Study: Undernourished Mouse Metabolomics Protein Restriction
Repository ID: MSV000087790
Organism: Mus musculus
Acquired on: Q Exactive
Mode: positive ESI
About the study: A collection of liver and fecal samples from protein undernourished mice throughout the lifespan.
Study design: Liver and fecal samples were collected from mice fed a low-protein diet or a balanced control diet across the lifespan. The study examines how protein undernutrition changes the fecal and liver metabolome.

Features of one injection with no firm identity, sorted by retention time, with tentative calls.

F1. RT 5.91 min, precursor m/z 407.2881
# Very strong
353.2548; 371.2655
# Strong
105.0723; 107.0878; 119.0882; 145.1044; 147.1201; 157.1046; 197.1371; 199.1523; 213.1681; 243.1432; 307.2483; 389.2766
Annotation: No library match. Formula: undetermined. Precursor loses H2O to 389.2766, 2 H2O to 371.2655.

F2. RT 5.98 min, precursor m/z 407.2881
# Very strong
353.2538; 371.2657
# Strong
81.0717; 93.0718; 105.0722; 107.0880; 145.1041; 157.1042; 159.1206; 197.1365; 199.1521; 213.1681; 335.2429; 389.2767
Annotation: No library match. Formula: undetermined. Precursor loses H2O to 389.2767, 2 H2O to 371.2657.

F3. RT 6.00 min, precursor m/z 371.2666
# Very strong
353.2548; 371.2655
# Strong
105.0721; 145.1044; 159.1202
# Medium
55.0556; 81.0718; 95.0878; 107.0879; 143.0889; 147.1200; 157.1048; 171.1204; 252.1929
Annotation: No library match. Formula: undetermined. Precursor loses H2O to 353.2548.

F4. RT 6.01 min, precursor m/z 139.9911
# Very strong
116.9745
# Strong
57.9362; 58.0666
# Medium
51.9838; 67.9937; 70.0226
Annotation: Reads as inorganic or metal-containing ion. (p = 0.80)

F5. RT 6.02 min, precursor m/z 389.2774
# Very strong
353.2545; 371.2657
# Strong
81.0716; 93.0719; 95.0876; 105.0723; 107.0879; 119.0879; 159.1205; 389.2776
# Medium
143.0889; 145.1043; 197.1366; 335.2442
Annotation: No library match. Formula: undetermined. Precursor loses H2O to 371.2657, 3 H2O to 335.2442.

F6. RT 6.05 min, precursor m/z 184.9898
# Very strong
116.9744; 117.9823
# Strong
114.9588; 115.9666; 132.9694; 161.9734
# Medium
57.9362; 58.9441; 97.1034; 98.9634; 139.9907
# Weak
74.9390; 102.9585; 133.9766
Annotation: Reads as inorganic or metal-containing ion. (p = 0.80)

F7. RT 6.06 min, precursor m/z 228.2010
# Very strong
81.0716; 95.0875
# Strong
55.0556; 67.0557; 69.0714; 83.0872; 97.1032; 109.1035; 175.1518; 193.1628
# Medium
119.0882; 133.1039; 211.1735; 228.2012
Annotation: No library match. Formula: undetermined. Precursor loses NH3 to 211.1735, H2O + NH3 to 193.1628.

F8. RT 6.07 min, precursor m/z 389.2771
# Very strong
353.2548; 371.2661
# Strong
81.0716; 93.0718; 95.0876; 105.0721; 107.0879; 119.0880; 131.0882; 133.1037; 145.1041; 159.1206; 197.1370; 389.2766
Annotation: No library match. Formula: undetermined. Precursor loses H2O to 371.2661, 2 H2O to 353.2548.

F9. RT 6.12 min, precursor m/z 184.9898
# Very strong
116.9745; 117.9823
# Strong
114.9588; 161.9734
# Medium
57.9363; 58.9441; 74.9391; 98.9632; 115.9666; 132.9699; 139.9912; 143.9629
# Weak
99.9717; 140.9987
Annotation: Reads as inorganic or metal-containing ion. (p = 0.80)

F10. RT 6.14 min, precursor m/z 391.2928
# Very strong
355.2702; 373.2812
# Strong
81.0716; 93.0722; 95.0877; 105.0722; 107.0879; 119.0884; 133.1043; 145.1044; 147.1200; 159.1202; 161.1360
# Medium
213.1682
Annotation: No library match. Formula: undetermined. Precursor loses H2O to 373.2812, 2 H2O to 355.2702.

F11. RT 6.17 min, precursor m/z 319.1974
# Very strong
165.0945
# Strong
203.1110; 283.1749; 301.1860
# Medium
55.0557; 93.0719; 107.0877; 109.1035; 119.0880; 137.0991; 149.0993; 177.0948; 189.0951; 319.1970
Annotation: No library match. Formula: undetermined. Precursor loses H2O to 301.1860, 2 H2O to 283.1749.

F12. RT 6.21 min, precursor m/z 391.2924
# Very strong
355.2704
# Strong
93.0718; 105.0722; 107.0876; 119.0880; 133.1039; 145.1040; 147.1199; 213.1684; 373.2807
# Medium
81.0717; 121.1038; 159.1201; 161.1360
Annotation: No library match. Formula: undetermined. Precursor loses H2O to 373.2807, 2 H2O to 355.2704.

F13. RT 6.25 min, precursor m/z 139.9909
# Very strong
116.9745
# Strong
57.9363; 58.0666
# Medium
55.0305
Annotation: Reads as inorganic or metal-containing ion. (p = 0.80)

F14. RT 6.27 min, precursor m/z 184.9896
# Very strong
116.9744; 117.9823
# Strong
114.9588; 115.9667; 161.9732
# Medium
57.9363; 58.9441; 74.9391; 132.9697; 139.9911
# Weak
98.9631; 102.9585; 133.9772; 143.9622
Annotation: Reads as inorganic or metal-containing ion. (p = 0.80)

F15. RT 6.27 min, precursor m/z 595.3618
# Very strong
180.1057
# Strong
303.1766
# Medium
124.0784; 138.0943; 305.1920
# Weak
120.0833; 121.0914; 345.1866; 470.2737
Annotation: Ion formula probably C34H52NaO7+. The call may need more than this one scan. Much of the strong signal is not assigned to this ion.

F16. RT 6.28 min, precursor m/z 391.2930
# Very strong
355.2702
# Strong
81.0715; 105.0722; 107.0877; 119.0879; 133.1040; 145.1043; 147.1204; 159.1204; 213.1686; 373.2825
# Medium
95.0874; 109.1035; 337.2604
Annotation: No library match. Formula: undetermined. Precursor loses H2O to 373.2825, 3 H2O to 337.2604.

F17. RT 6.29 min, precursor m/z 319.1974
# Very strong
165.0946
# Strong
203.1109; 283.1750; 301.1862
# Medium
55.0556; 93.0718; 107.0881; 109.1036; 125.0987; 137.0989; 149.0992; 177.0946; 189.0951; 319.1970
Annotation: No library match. Formula: undetermined. Precursor loses H2O to 301.1862, 2 H2O to 283.1750.

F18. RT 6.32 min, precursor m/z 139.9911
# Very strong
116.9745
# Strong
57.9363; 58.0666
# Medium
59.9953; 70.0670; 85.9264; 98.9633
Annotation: Reads as inorganic or metal-containing ion. (p = 0.80)

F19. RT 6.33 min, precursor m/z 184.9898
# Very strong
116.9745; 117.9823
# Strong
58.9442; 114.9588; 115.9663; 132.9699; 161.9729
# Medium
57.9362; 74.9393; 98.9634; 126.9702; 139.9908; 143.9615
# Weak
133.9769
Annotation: Reads as inorganic or metal-containing ion. (p = 0.80)

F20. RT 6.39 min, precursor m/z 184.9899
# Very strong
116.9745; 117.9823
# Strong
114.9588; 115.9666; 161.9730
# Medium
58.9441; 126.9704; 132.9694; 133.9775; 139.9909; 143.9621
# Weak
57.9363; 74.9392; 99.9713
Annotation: Reads as inorganic or metal-containing ion. (p = 0.80)

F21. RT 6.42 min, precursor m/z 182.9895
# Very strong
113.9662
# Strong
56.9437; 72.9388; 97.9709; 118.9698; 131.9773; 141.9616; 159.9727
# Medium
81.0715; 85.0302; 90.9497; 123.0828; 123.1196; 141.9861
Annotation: Reads as inorganic or metal-containing ion. (p = 0.80)

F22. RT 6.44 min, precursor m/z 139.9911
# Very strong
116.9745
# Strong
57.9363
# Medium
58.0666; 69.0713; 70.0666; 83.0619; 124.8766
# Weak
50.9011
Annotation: Reads as inorganic or metal-containing ion. This scan alone may not settle the call. (p = 0.65)

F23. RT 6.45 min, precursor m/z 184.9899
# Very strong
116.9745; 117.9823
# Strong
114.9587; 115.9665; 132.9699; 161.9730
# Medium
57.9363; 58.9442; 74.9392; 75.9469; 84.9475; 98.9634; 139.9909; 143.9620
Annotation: Reads as inorganic or metal-containing ion. (p = 0.80)

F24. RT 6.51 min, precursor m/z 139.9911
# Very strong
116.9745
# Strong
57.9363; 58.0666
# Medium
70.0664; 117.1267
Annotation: Reads as inorganic or metal-containing ion. (p = 0.80)

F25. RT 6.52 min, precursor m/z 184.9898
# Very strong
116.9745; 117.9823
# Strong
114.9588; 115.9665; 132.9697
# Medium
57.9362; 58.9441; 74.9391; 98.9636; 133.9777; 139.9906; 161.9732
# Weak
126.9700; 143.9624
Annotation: Reads as inorganic or metal-containing ion. (p = 0.80)

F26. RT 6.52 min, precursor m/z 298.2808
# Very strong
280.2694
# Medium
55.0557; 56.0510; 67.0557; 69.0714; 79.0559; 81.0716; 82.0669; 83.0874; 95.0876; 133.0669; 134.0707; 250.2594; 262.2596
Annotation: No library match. Formula: undetermined. Precursor loses H2O to 280.2694.

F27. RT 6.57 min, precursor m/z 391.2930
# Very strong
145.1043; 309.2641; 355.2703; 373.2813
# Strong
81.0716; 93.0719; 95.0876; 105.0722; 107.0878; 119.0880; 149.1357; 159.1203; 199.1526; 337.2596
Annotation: Ion formula C21H40N2NaO3+; adduct and structure open. Another ion of the same compound would help confirm this. Much of the strong signal is not assigned to this ion.

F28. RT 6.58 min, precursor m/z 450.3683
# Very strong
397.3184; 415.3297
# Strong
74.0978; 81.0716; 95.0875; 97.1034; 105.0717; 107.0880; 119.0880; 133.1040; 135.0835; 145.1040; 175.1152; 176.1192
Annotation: Ion formula probably C26H48N3O3+. Another ion of the same compound would help confirm this. Much of the strong signal is not assigned to this ion.

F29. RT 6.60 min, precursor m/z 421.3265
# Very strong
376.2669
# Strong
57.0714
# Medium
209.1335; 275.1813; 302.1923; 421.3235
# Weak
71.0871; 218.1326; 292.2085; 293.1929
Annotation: Ion formula probably C21H45N2O6+. Another ion of the same compound would help confirm this.
